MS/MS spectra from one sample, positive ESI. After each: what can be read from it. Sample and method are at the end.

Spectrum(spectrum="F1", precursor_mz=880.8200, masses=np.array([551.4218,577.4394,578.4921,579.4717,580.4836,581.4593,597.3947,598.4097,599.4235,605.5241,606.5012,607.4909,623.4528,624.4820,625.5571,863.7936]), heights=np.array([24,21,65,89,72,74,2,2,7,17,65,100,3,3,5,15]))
Best ion formula, uncertain: C55H108NO6+. What was isolated is the M+2 isotope of that ion. Retention time: 1723 s.

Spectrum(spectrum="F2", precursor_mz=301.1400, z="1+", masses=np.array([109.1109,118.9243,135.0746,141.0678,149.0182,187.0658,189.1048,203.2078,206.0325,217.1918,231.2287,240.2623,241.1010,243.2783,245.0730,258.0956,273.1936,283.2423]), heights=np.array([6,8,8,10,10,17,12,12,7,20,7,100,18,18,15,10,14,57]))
Best ion formula, uncertain: C16H22NaO4+. A better scan would help confirm this. Retention time: 1724 s.

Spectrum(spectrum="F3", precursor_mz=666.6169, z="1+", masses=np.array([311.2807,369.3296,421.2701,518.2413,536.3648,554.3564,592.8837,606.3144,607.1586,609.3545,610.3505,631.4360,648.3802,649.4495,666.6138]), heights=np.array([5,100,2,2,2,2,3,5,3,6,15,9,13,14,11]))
Best ion formula, uncertain: C45H80NO2+. A better scan would help confirm this. Some main peaks are unassigned, so the spectrum may be mixed. Retention time: 1725 s.

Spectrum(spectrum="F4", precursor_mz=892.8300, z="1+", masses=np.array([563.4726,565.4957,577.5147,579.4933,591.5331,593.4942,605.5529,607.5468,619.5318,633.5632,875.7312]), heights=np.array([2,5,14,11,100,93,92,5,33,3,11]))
Composition C56H110NO6+; not identified further. A better scan would help confirm this. Retention time: 1730 s.

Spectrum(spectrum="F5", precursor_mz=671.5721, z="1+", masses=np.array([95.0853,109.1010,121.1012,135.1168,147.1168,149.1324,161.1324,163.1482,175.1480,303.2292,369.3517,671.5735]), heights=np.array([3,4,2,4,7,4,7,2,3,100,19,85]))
Tentatively the lipid CE 18:2 (C45H76O2, [M+Na]+). Estimated probability 0.58. Retention time: 1730 s.
Peaks: 147.1168: C11H15+; 149.1324: C11H17+; 161.1324: C12H17+; 303.2292: C18H32NaO2+; 369.3517: C27H45+; 671.5735: C45H76NaO2+ precursor

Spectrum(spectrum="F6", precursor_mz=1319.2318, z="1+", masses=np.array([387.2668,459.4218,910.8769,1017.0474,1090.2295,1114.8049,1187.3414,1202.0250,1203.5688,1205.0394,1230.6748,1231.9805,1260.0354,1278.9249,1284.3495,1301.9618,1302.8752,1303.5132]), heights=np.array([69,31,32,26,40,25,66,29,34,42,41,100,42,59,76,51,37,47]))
Composition C90H160NO4+; not identified further. This ion alone may not settle the call. Some main peaks are unassigned, so the spectrum may be mixed. Retention time: 1739 s.

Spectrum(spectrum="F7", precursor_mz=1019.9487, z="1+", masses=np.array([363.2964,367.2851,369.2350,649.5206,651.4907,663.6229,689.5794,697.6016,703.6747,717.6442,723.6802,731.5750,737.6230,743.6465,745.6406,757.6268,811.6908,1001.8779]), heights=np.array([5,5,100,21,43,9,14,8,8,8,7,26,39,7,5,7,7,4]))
Best ion formula, uncertain: C72H123O2+. A better scan would help confirm this. Some main peaks are unassigned, so the spectrum may be mixed. Retention time: 1740 s.

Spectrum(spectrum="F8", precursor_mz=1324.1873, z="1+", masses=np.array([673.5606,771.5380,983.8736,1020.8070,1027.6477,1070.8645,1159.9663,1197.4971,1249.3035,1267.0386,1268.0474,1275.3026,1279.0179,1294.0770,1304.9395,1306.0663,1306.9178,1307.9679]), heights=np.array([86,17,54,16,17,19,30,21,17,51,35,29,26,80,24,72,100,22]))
Best ion formula, uncertain: C90H156NaO4+. This ion alone may not settle the call. Retention time: 1742 s.

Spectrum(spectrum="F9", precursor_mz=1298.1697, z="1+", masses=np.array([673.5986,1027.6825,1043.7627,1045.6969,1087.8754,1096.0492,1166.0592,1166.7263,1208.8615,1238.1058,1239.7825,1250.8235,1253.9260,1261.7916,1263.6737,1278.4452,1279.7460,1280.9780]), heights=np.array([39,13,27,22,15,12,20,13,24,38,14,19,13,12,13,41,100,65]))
Best ion formula, uncertain: C90H153O4+. This ion alone may not settle the call. Retention time: 1746 s.

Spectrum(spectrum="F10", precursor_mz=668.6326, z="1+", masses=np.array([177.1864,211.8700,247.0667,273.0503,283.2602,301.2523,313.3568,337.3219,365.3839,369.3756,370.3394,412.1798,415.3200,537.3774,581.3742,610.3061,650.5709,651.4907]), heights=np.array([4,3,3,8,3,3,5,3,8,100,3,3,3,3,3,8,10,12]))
Composition C45H82NO2+; not identified further. A better scan would help confirm this. Retention time: 1747 s.

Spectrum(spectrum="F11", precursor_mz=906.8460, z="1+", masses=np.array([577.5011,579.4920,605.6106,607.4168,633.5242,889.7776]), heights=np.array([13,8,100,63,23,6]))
Best ion formula, uncertain: C57H112NO6+. Estimated probability 0.84. Retention time: 1748 s.

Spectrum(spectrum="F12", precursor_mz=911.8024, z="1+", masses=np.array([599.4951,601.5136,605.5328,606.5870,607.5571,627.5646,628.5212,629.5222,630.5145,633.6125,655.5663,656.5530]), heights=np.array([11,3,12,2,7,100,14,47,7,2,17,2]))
Composition C57H108NaO6+; not identified further. A better scan would help confirm this. Retention time: 1751 s.

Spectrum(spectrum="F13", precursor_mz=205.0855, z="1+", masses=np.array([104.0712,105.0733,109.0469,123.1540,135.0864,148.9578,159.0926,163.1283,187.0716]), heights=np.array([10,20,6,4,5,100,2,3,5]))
Composition C12H13O3+; not identified further. Possibly formed in the source. Some main peaks are unassigned, so the spectrum may be mixed. Retention time: 1752 s.

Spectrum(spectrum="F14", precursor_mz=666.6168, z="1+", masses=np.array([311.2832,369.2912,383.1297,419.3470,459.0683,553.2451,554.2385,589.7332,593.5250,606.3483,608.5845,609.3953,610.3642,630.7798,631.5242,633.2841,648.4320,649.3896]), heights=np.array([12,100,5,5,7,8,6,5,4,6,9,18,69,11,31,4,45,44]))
Best ion formula, uncertain: C45H80NO2+. A better scan would help confirm this. Some main peaks are unassigned, so the spectrum may be mixed. Retention time: 1755 s.

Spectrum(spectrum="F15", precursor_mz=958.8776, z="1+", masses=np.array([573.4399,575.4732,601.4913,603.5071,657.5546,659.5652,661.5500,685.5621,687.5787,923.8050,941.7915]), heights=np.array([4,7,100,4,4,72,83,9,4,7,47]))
Best ion formula, uncertain: C61H116NO6+. Some main peaks are unassigned, so the spectrum may be mixed. Retention time: 1757 s.

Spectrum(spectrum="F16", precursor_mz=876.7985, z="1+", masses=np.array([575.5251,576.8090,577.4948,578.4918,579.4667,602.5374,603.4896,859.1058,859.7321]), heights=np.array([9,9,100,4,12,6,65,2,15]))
Best ion formula, uncertain: C55H106NO6+. A better scan would help confirm this. Some main peaks are unassigned, so the spectrum may be mixed. Retention time: 1758 s.

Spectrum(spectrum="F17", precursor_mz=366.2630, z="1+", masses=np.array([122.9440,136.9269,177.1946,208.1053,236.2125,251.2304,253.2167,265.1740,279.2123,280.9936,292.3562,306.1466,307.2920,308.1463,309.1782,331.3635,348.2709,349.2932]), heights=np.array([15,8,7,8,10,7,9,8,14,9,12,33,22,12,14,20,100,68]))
Best ion formula, uncertain: C21H36NO4+. Some main peaks are unassigned, so the spectrum may be mixed. Retention time: 1772 s.

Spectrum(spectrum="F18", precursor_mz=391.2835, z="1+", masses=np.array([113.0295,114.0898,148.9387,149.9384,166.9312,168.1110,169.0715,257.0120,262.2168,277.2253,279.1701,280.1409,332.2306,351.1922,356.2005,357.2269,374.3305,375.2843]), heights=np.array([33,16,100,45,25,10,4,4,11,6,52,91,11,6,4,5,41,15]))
Best ion formula, uncertain: C24H39O4+. A better scan would help confirm this. Some main peaks are unassigned, so the spectrum may be mixed. Retention time: 1786 s.

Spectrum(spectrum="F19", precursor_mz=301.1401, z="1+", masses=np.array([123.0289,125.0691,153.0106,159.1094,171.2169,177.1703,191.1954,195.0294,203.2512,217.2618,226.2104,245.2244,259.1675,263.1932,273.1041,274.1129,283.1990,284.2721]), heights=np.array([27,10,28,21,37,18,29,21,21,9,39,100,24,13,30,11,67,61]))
Best ion formula, uncertain: C16H22NaO4+. A better scan would help confirm this. Retention time: 1787 s.

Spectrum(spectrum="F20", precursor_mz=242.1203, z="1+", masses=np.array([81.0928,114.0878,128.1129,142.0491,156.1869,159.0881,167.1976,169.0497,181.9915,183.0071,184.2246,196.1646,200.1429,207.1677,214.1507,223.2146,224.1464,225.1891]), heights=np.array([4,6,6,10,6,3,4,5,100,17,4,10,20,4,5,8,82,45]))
Best ion formula, uncertain: C12H20NO2S+. A better scan would help confirm this. Some main peaks are unassigned, so the spectrum may be mixed. Retention time: 1790 s.

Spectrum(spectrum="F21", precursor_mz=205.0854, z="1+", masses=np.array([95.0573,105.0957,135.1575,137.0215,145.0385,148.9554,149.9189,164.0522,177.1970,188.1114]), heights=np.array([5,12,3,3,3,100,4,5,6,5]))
Composition C12H13O3+; not identified further. A better scan would help confirm this. Some main peaks are unassigned, so the spectrum may be mixed. Retention time: 1794 s.

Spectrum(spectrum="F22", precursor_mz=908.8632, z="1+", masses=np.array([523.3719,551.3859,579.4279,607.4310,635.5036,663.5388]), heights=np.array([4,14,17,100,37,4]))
Best ion formula, uncertain: C57H114NO6+. Some main peaks are unassigned, so the spectrum may be mixed. Retention time: 1797 s.

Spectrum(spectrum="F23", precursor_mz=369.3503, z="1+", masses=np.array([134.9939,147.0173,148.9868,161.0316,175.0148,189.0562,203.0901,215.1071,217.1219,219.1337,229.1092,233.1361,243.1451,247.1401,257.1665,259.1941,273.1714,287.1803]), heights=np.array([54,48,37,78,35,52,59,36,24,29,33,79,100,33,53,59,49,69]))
Composition C27H45+; not identified further. A better scan would help confirm this. Some main peaks are unassigned, so the spectrum may be mixed. Retention time: 1799 s.

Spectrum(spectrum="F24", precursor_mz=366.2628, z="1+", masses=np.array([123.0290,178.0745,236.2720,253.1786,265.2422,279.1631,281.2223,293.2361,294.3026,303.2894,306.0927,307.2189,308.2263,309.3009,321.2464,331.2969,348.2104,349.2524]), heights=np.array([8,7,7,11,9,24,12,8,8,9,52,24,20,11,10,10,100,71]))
Best ion formula, uncertain: C21H36NO4+. Some main peaks are unassigned, so the spectrum may be mixed. Retention time: 1807 s.

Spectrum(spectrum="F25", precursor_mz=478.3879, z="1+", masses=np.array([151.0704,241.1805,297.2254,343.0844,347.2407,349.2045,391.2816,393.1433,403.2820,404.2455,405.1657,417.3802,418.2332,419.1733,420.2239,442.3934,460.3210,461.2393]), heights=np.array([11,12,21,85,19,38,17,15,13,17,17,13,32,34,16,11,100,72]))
Best ion formula, uncertain: C29H52NO4+. A better scan would help confirm this. Some main peaks are unassigned, so the spectrum may be mixed. Retention time: 1815 s.

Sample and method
Source: Homo sapiens
Acquired on: LTQ Velos ETD
Study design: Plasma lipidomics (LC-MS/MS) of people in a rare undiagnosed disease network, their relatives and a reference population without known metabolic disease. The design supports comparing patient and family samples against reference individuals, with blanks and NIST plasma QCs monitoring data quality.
Method: LC-MS/MS lipidomics positive mode
Material: blood plasma
Clinical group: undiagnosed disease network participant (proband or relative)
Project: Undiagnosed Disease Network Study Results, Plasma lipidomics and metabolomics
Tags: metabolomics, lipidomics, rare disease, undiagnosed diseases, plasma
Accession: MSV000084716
